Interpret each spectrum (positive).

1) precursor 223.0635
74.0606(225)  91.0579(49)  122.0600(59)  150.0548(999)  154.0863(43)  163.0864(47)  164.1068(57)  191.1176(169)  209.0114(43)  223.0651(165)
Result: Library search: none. Formula: undetermined. Low-mass fragments fit 122.0600 C7H8NO+. Retention 19 s.

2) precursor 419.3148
57.0705(521)[C4H9+]  71.0861(999)[C5H11+]  85.1017(436)[C6H13+]  149.0230(710)[C8H5O3+]
Result: C26H43O4+; most likely C26H42O4 as [M+H]+. No structure assigned. Likely class: Benzene and substituted derivatives. (p = 0.98). Retention 4 s.
Ranked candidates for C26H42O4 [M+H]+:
- Diisononyl phthalate, CC(C)CCCCCCOC(=O)c1ccccc1C(=O)OCCCCCCC(C)C 0.30
- Bis(3,5,5-trimethylhexyl) phthalate, CC(CCOC(=O)c1ccccc1C(=O)OCCC(C)CC(C)(C)C)CC(C)(C)C 0.05
- bis(2,4-dimethylheptyl) benzene-1,2-dicarboxylate, CCCC(C)CC(C)COC(=O)c1ccccc1C(=O)OCC(C)CC(C)CCC 0.03
- something else 0.62

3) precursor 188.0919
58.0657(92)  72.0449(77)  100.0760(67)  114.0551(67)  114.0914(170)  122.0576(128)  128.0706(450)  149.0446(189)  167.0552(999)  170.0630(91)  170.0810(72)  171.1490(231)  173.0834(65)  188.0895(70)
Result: Ion formula C8H14NO4+; adduct and structure open. A better scan would help confirm this. Retention 16 s.

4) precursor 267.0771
122.0713(62)  176.0554(120)[C7H9N2NaO2+•]  203.0788(785)[C9H12N2NaO2+]  267.0770(999)[precursor]
Result: C10H16N2NaO3S+; most likely C10H16N2O3S as [M+Na]+. No structure assigned. Another ion of the same compound would help confirm this. (p = 0.82). Retention 18 s.

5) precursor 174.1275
71.0431(15)  88.0220(147)  90.9482(14)  118.0652(62)[C8H8N+]  132.0808(272)[C9H10N+]  145.0885(38)[C10H11N+•]  158.0958(25)[C11H12N+]  159.1043(70)[C11H13N+•]  162.0632(17)  167.0554(22)  174.1276(999)[precursor]
Result: Likely 2,2,4-Trimethyl-1,2-dihydroquinoline, CC1=CC(C)(C)Nc2ccccc21 (C12H15N, [M+H]+). (p = 0.83). Retention 4 s.
Ranked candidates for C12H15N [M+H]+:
- 2,2,4-Trimethyl-1,2-dihydroquinoline, CC1=CC(C)(C)Nc2ccccc21 0.83
- something else 0.17

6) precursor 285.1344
74.0969(49)  82.0529(87)  83.0608(83)[C4H7N2+]  110.0715(999)[C5H8N3+]  120.0809(246)[C8H10N+]  138.0659(43)[C6H8N3O+]  166.0611(220)[C7H8N3O2+]  212.1180(375)[C13H14N3+]  221.1030(142)[C10H13N4O2+]  257.1394(220)[C14H17N4O+]  268.1078(116)[C15H14N3O2+]  285.1341(914)[precursor]
Result: [M+H]+ of C15H16N4O2; probably CYCLO(-HIS-PHE), O=C1NC(Cc2cnc[nH]2)C(=O)NC1Cc1ccccc1 or a near isomer. Likely class: Carboxylic acids and derivatives. (p = 0.71). Retention 18 s.
Ranked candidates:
- CYCLO(-HIS-PHE), O=C1NC(Cc2cnc[nH]2)C(=O)NC1Cc1ccccc1 as [M+H]+ 0.71
- Phe-his, NC(Cc1ccccc1)C(=O)NC(Cc1cnc[nH]1)C(=O)O as [M+H-H2O]+ 0.09
- something else 0.20

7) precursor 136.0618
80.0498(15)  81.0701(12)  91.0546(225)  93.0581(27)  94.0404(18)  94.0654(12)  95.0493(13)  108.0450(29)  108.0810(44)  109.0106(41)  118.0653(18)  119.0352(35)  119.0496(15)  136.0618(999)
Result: Ion formula C5H6N5+; adduct and structure open. Retention 19 s.

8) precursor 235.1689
57.0705(386)[C4H9+]  179.1066(377)[C11H15O2+]  208.9574(45)  222.0204(79)  235.1688(999)[precursor]
Result: [M+H]+ of C15H22O2; a weak lead is 3,5-Ditert-butyl-4-hydroxybenzaldehyde, CC(C)(C)c1cc(C=O)cc(C(C)(C)C)c1O or something close to it. (p = 0.52). Retention 5 s.
Ranked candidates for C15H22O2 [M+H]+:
- 3,5-Ditert-butyl-4-hydroxybenzaldehyde, CC(C)(C)c1cc(C=O)cc(C(C)(C)C)c1O 0.41
- 3,5-Di-tert-butylsalicylaldehyde, CC(C)(C)c1cc(C=O)c(O)c(C(C)(C)C)c1 0.06
- something else 0.53

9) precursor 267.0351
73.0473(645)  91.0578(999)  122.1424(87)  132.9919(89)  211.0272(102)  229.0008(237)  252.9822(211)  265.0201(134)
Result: Reads as metal adduct ion. A better scan would help confirm this. (p = 0.95). Retention 4 s.

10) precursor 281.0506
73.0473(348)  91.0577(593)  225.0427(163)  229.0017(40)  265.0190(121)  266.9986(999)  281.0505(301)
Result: Reads as siloxane background ion. (p = 0.95). Retention 3 s.

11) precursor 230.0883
57.0454(999)[C2H5N2+]  74.0718(503)  86.0968(103)[C5H12N+]  100.0760(361)[C5H10NO+]  114.0301(168)[C3H4N3O2+]  116.0707(277)[C5H10NO2+]  131.0454(208)[C4H7N2O3+]  156.0399(226)[C5H6N3O3+]  166.0843(229)  169.0719(280)[C6H9N4O2+]  170.0549(161)  170.0688(443)  174.0507(166)[C5H8N3O4+]  230.0874(665)[precursor]
Result: C7H12N5O4+; most likely C7H11N5O4 as [M+H]+. No structure assigned. (p = 0.76). Retention 16 s.

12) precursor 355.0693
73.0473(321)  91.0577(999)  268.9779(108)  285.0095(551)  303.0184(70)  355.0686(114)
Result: Reads as siloxane background ion. (p = 0.95). Retention 11 s.

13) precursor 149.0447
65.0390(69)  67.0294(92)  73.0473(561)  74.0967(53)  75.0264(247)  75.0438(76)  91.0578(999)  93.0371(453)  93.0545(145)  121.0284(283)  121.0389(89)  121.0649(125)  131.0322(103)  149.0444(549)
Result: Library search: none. Formula: undetermined. Low-mass fragments fit 93.0545 C3H9O3+, 75.0438 C3H7O2+, 67.0294 C3H3N2+. Retention 3 s.

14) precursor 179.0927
59.0497(284)[C3H7O+]  68.0500(96)[C4H6N+]  75.0420(47)  89.8668(41)  95.0607(280)[C5H7N2+]  109.1017(42)  119.0853(86)  137.0820(999)[C6H9N4+]  161.0955(163)  174.9848(148)  179.0918(108)[precursor]
Result: C8H11N4O+; most likely C8H10N4O as [M+H]+. No structure assigned. (p = 0.87). Retention 13 s.

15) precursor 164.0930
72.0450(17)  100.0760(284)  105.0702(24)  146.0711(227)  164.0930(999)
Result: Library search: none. Formula: undetermined. Precursor loses CH2O2 + H2O to 100.0760. Low-mass fragments fit 105.0702 C8H9+, 100.0760 C5H10NO+. Retention 17 s.

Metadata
Species: Streptomyces sp.
Instrument: Q Exactive HF
Title: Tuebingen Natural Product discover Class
